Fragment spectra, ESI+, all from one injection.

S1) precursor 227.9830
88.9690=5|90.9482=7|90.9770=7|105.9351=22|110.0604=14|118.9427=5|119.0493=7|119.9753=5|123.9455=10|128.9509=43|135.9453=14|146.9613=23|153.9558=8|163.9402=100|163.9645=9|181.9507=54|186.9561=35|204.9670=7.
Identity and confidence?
Reads as inorganic or metal-containing ion. Estimated probability 0.80. Retention 140 s.

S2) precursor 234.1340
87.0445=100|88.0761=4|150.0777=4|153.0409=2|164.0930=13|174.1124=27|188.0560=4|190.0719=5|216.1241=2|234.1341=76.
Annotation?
[M+H]+ of C10H19NO5; best candidate, uncertain: 2-[2-acetyloxyethyl(2-hydroxyethyl)amino]ethyl acetate, CC(=O)OCCN(CCO)CCOC(C)=O. Class: Carboxylic acids and derivatives. Estimated probability 0.62. Retention 139 s.
Possible structures for C10H19NO5 [M+H]+ (probability): 2-[2-acetyloxyethyl(2-hydroxyethyl)amino]ethyl acetate, CC(=O)OCCN(CCO)CCOC(C)=O: 62% | none of these: 38%
Peak formulas, by exact mass: 234.1341 C10H20NO5+ precursor | 190.0719 C7H12NO5+ | 174.1124 C8H16NO3+ | 88.0761 C4H10NO+ | 87.0445 C4H7O2+

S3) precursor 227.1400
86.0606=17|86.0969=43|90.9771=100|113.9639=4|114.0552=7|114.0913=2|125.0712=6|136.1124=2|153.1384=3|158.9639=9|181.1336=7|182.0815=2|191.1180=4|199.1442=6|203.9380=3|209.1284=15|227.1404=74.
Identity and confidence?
Ion C11H19N2O3+, likely [M+H]+ of C11H18N2O3; structure open. Retention 142 s.

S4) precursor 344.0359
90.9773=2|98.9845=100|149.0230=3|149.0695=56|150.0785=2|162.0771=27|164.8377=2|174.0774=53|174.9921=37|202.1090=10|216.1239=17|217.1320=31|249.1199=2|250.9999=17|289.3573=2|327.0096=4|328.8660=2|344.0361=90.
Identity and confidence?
No confident match or formula. Retention 141 s.

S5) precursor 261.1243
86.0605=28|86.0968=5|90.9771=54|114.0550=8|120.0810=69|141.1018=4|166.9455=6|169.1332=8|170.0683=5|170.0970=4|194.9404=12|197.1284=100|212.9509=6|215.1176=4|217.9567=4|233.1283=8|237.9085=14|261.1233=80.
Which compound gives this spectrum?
Ion C14H17N2O3+, likely [M+H]+ of C14H16N2O3; structure open. Retention 141 s.

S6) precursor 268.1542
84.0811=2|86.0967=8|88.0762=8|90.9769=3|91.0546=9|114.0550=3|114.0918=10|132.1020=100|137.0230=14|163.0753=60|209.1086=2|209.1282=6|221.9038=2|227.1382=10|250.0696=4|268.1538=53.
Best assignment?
[M+H]+ of C14H21NO4; best candidate, uncertain: 2-[bis(2-hydroxyethyl)amino]ethyl 2-phenylacetate, O=C(Cc1ccccc1)OCCN(CCO)CCO. Class: Benzene and substituted derivatives. Estimated probability 0.69. Retention 141 s.
Possible structures for C14H21NO4 [M+H]+ (probability): 2-[bis(2-hydroxyethyl)amino]ethyl 2-phenylacetate, O=C(Cc1ccccc1)OCCN(CCO)CCO: 69% | none of these: 31%
Peak formulas, by exact mass: 268.1538 C14H22NO4+ precursor | 163.0753 C10H11O2+ | 137.0230 C7H5O3+ | 132.1020 C6H14NO2+ | 114.0918 C6H12NO+ | 91.0546 C7H7+ | 88.0762 C4H10NO+ | 86.0967 C5H12N+

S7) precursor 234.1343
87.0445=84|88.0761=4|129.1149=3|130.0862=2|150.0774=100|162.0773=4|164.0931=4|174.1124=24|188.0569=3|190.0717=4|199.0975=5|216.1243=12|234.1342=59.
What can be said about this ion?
Ion C11H16N5O+, likely [M+H]+ of C11H15N5O; structure open. This scan alone may not settle the call. Estimated probability 0.88. Retention 144 s.
Possible structures for C11H15N5O [M+H]+ (probability): 2-methyl-4-[(9-methylpurin-6-yl)amino]but-2-en-1-ol, CC(=CCNc1ncnc2c1ncn2C)CO: 26% | 2-methyl-4-[(7-methylpurin-6-yl)amino]but-2-en-1-ol, CC(=CCNc1ncnc2ncn(C)c12)CO: 3% | CC(=CCNc1ncn(C)c2ncnc1-2)CO (in silico): 3% | none of these: 68%
Peak formulas, by exact mass: 234.1342 C11H16N5O+ precursor | 216.1243 C11H14N5+ | 199.0975 C11H11N4+ | 190.0717 C8H8N5O+ | 164.0931 C7H10N5+ | 150.0774 C6H8N5+

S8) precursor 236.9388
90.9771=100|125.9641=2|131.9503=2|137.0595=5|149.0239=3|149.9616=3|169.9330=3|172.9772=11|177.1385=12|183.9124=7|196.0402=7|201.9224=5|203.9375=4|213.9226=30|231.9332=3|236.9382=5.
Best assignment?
Reads as inorganic or metal-containing ion. Estimated probability 0.80. Retention 145 s.

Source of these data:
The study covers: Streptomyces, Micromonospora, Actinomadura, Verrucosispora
MS platform: Q Exactive
Sample metadata: material: bacterial culture crude extract; time: 7 days; method: Q Exactive, C18, positive mode; medium: medium A1; strain: PTE-013; extract: ethyl acetate
Study: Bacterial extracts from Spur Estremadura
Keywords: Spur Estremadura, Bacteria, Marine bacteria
